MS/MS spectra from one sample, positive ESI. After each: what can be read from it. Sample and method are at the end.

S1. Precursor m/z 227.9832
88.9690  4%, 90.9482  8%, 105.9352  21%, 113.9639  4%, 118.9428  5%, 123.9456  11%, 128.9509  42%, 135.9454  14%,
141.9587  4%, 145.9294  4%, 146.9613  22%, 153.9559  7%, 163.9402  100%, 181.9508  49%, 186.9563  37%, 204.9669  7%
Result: Reads as inorganic or metal-containing ion. Observed at 9.9 min.

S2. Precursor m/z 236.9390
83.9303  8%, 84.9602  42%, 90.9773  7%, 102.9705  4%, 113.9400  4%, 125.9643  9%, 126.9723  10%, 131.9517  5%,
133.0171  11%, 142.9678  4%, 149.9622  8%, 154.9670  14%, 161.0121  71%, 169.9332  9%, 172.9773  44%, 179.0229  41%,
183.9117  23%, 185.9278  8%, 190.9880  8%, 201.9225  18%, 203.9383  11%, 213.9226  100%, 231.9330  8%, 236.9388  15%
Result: Reads as inorganic or metal-containing ion. Observed at 9.9 min.

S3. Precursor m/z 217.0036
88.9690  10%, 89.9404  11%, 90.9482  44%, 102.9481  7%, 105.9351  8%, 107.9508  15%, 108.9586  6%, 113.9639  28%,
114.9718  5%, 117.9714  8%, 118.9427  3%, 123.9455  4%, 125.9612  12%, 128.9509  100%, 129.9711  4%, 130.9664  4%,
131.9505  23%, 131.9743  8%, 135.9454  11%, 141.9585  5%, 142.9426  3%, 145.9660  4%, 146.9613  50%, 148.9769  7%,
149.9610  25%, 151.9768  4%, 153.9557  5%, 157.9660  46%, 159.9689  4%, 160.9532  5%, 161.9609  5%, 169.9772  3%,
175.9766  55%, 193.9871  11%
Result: Reads as inorganic or metal-containing ion. Observed at 9.9 min.

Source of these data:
Acquired on: Q-Exactive
Study design: Non-targeted MS/MS screening of three Pseudomonas isolates from agricultural soils that produce surfactant molecules. Cultures of each strain were analysed, apparently at different conditions or extraction types, alongside blanks and a QC.
Run type: blank
Study: Non-targted MS/MS Natural Product Screening of Pseudomonas strains
